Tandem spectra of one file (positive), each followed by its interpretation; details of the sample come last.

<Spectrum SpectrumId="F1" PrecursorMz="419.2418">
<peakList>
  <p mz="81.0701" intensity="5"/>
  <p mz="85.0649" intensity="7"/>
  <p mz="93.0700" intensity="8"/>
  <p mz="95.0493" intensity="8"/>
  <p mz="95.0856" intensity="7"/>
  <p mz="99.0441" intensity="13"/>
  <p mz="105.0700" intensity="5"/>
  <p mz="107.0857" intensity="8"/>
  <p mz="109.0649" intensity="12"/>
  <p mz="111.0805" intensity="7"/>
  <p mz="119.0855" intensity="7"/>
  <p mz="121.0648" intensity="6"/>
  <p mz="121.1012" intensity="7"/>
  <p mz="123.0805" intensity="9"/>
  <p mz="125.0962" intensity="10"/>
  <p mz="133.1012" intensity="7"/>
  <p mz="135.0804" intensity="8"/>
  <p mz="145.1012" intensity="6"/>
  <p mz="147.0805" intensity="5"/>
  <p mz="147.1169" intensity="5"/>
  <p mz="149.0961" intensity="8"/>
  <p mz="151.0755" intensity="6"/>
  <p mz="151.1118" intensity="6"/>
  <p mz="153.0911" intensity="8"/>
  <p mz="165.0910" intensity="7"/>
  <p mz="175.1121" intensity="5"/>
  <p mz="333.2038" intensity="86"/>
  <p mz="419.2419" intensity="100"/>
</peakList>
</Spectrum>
By mass alone: 153.0911 C9H13O2+, 151.1118 C10H15O+, 151.0755 C9H11O2+, 147.1169 C11H15+, 145.1012 C11H13+, 121.0648 C8H9O+, 119.0855 C9H11+, 111.0805 C7H11O+, 109.0649 C7H9O+, 107.0857 C8H11+, 105.0700 C8H9+, 99.0441 C5H7O2+, 95.0856 C7H11+, 95.0493 C6H7O+, 93.0700 C7H9+, 85.0649 C5H9O+, 81.0701 C6H9+. RT = 7.6 min

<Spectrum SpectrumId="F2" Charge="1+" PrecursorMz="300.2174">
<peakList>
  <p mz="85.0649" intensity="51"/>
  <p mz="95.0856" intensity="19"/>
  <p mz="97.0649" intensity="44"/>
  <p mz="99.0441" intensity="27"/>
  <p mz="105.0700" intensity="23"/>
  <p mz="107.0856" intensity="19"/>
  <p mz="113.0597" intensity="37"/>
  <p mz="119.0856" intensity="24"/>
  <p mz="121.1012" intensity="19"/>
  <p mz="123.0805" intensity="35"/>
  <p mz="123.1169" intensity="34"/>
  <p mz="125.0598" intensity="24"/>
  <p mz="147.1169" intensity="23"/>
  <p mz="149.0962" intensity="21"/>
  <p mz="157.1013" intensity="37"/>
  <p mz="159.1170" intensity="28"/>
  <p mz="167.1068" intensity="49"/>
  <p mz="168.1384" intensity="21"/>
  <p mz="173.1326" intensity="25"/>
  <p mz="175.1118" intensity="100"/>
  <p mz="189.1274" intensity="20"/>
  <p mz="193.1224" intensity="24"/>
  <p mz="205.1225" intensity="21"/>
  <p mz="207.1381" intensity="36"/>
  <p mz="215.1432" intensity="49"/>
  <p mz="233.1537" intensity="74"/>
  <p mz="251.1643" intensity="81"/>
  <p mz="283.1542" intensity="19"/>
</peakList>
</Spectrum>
Tentative composition C16H30NO4+. RT = 7.7 min.
Annotated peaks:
- 251.1643 C15H23O3+ (loss of CH7NO)
- 233.1537 C15H21O2+ (loss of CH9NO2)
- 215.1432 C15H19O+ (loss of CH11NO3)
- 207.1381 C13H19O2+ (loss of C3H11NO2)
- 205.1225 C13H17O2+ (loss of C3H13NO2)
- 189.1274 C13H17O+
- 173.1326 C13H17+
- 168.1384 C10H18NO+
- 167.1068 C10H15O2+
- 159.1170 C12H15+
- 157.1013 C12H13+
- 147.1169 C11H15+
- 125.0598 C7H9O2+
- 123.1169 C9H15+
- 119.0856 C9H11+
- 113.0597 C6H9O2+
- 107.0856 C8H11+
- 105.0700 C8H9+
- 99.0441 C5H7O2+
- 97.0649 C6H9O+
- 95.0856 C7H11+
- 85.0649 C5H9O+

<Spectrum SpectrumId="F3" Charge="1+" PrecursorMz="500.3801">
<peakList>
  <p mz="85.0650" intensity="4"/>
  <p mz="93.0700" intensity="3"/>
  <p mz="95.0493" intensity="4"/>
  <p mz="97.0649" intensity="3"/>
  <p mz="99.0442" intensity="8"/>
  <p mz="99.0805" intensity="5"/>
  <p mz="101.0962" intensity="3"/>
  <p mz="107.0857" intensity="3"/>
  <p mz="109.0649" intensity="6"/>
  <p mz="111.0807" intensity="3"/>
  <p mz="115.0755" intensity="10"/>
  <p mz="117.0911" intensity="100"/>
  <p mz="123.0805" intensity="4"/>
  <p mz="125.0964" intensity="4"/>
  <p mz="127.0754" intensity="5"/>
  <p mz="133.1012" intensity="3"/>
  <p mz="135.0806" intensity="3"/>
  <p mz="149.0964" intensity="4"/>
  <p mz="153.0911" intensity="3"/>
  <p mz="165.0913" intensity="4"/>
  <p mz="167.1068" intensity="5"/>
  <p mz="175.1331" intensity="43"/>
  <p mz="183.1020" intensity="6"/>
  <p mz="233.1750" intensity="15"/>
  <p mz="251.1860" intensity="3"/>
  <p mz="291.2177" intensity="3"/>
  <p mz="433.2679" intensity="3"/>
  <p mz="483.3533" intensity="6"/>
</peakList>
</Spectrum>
[M+NH4]+ of C24H50O9, probably PPG (8), CC(O)COC(C)COC(C)COC(C)COC(C)COC(C)COC(C)COC(C)CO. Class: Organooxygen compounds. RT = 7.7 min.
Candidates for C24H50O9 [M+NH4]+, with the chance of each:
- PPG (8), CC(O)COC(C)COC(C)COC(C)COC(C)COC(C)COC(C)COC(C)CO: 0.73
- OCCCOCCCOCCCOCCCOCCCOCCCOCCCOCCCO: 0.05
- CC(O)COC(C)COC(C)COC(C)COCC(C)OCC(C)OCC(C)OCC(C)O: 0.04
- other: 0.18
Annotated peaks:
- 483.3533 C24H51O9+ (loss of NH3)
- 233.1750 C12H25O4+
- 183.1020 C10H15O3+
- 175.1331 C9H19O3+
- 167.1068 C10H15O2+
- 127.0754 C7H11O2+
- 117.0911 C6H13O2+
- 115.0755 C6H11O2+
- 109.0649 C7H9O+
- 99.0805 C6H11O+
- 99.0442 C5H7O2+
- 95.0493 C6H7O+
- 85.0650 C5H9O+

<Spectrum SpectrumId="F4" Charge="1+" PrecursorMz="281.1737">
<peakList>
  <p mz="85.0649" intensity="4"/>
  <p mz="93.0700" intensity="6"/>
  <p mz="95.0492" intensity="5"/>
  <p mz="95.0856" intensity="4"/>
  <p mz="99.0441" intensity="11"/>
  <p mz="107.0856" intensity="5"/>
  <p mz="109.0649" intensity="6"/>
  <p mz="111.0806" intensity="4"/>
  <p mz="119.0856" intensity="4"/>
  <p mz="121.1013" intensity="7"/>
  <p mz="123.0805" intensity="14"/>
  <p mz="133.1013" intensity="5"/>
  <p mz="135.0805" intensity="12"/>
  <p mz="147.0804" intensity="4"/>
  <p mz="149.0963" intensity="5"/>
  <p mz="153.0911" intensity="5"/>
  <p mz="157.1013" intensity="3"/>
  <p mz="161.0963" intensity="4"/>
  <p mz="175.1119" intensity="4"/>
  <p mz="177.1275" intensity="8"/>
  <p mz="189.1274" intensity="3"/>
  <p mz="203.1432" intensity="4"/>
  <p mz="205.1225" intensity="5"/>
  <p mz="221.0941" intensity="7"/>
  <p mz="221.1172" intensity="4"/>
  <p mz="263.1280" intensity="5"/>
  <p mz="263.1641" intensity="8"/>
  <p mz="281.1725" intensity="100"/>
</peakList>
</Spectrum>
By mass alone: 153.0911 C9H13O2+, 119.0856 C9H11+, 111.0806 C7H11O+, 109.0649 C7H9O+, 107.0856 C8H11+, 99.0441 C5H7O2+, 95.0856 C7H11+, 95.0492 C6H7O+, 93.0700 C7H9+, 85.0649 C5H9O+. RT = 7.8 min

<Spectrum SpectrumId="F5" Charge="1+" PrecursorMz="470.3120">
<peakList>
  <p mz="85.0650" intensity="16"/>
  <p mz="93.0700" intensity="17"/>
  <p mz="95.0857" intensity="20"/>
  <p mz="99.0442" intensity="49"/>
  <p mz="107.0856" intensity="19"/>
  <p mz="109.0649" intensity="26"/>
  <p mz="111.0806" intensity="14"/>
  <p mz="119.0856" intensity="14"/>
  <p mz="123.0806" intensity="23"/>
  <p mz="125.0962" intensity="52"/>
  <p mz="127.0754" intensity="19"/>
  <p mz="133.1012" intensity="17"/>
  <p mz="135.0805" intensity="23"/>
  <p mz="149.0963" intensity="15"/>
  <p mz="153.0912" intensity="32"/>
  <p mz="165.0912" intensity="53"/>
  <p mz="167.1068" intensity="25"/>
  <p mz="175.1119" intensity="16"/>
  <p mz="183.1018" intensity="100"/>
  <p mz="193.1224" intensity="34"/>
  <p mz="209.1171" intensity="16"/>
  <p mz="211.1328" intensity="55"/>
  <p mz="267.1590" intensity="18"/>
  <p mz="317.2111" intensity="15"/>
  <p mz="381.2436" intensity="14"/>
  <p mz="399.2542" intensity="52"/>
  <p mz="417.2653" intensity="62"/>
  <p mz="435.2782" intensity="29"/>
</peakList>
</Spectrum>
C25H44NO7+; most likely C25H40O7 as [M+NH4]+. No structure assigned. RT = 7.8 min.
Annotated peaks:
- 399.2542 C25H35O4+ (loss of H9NO3)
- 381.2436 C25H33O3+ (loss of H11NO4)
- 267.1590 C15H23O4+
- 211.1328 C12H19O3+
- 209.1171 C12H17O3+
- 193.1224 C12H17O2+
- 183.1018 C10H15O3+
- 175.1119 C12H15O+
- 167.1068 C10H15O2+
- 165.0912 C10H13O2+
- 153.0912 C9H13O2+
- 127.0754 C7H11O2+
- 119.0856 C9H11+
- 111.0806 C7H11O+
- 109.0649 C7H9O+
- 107.0856 C8H11+
- 99.0442 C5H7O2+
- 95.0857 C7H11+
- 93.0700 C7H9+
- 85.0650 C5H9O+

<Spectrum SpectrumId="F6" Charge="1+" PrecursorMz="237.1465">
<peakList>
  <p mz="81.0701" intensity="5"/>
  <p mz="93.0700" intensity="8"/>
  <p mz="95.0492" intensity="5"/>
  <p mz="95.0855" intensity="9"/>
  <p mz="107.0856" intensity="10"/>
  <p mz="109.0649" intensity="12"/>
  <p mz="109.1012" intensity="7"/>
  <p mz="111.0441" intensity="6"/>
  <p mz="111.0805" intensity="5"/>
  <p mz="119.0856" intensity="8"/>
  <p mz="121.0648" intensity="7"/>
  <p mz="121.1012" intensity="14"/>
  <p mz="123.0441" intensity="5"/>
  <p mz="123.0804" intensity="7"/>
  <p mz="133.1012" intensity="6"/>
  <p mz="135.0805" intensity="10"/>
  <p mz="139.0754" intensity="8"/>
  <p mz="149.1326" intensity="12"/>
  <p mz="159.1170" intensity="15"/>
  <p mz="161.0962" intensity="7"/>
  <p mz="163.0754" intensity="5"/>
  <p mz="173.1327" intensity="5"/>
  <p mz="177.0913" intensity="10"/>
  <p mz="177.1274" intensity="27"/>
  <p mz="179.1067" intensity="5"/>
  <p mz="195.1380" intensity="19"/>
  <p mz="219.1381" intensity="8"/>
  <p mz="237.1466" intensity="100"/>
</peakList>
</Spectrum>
C12H22NaO3+; most likely C12H22O3 as [M+Na]+. No structure assigned. Another ion of the same compound would help confirm this. RT = 7.8 min.
Annotated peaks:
- 237.1466 C12H22NaO3+ (precursor)
- 195.1380 C12H19O2+ (loss of H3NaO)
- 177.1274 C12H17O+ (loss of H5NaO2)
- 159.1170 C12H15+ (loss of H7NaO3)
- 149.1326 C11H17+ (loss of CH5NaO3)
- 139.0754 C8H11O2+ (loss of C4H11NaO)
- 121.0648 C8H9O+
- 119.0856 C9H11+
- 111.0805 C7H11O+
- 111.0441 C6H7O2+
- 109.1012 C8H13+
- 109.0649 C7H9O+
- 107.0856 C8H11+
- 95.0855 C7H11+
- 95.0492 C6H7O+
- 93.0700 C7H9+
- 81.0701 C6H9+

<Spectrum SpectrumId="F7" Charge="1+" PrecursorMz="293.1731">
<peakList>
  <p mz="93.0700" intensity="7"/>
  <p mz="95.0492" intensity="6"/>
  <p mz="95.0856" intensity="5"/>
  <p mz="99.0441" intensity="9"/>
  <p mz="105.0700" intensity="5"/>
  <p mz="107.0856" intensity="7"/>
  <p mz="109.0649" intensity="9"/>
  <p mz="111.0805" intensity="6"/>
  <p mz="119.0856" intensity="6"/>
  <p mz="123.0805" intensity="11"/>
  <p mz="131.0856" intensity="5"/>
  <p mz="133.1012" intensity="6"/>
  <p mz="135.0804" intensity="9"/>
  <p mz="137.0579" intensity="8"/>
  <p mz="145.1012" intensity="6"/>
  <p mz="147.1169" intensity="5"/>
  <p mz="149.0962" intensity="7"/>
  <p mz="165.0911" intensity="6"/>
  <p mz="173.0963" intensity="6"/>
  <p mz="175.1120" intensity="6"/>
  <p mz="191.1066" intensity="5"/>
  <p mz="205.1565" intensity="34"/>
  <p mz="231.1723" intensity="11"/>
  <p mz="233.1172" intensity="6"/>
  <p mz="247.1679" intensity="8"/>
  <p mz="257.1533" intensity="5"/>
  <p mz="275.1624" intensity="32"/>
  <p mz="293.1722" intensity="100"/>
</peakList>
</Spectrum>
C15H26NaO4+; most likely C15H26O4 as [M+Na]+. No structure assigned. RT = 7.8 min.
Annotated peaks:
- 293.1722 C15H26NaO4+ (precursor)
- 275.1624 C15H24NaO3+ (loss of H2O)
- 247.1679 C14H24NaO2+ (loss of CH2O2)
- 231.1723 C14H24NaO+ (loss of CH2O3)
- 205.1565 C12H22NaO+ (loss of C3H4O3)
- 191.1066 C12H15O2+
- 175.1120 C12H15O+
- 173.0963 C12H13O+
- 165.0911 C10H13O2+
- 147.1169 C11H15+
- 145.1012 C11H13+
- 137.0579 C6H10NaO2+
- 131.0856 C10H11+
- 119.0856 C9H11+
- 111.0805 C7H11O+
- 109.0649 C7H9O+
- 107.0856 C8H11+
- 105.0700 C8H9+
- 99.0441 C5H7O2+
- 95.0856 C7H11+
- 95.0492 C6H7O+
- 93.0700 C7H9+

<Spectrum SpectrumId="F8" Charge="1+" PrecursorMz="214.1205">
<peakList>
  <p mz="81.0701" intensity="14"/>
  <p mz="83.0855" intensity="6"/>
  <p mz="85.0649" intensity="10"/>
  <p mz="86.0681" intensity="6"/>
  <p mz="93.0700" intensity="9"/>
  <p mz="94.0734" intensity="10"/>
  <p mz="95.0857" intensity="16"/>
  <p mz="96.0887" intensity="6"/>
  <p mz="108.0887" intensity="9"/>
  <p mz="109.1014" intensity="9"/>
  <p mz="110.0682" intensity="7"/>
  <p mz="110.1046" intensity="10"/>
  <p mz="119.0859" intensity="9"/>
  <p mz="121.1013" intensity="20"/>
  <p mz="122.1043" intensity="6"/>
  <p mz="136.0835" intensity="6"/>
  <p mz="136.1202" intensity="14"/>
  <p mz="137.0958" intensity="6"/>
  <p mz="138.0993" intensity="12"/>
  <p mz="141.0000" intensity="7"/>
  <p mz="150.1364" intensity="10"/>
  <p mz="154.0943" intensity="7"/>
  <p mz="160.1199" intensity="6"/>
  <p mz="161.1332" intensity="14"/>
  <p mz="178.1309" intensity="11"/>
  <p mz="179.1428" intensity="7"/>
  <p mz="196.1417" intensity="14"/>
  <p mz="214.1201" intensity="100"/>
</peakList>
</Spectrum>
Ion formula C12H17NNaO+; adduct and structure open. Another ion of the same compound would help confirm this. RT = 7.8 min

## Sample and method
Source given for the study: environmental samples
Mass spectrometer: Q Exactive
Preparation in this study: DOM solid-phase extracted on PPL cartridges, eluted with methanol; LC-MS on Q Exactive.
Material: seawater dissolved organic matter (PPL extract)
Extract: PPL solid-phase extraction, methanol
Setting: water depth 10 m
Data set: DOM - Patagonia Fjord
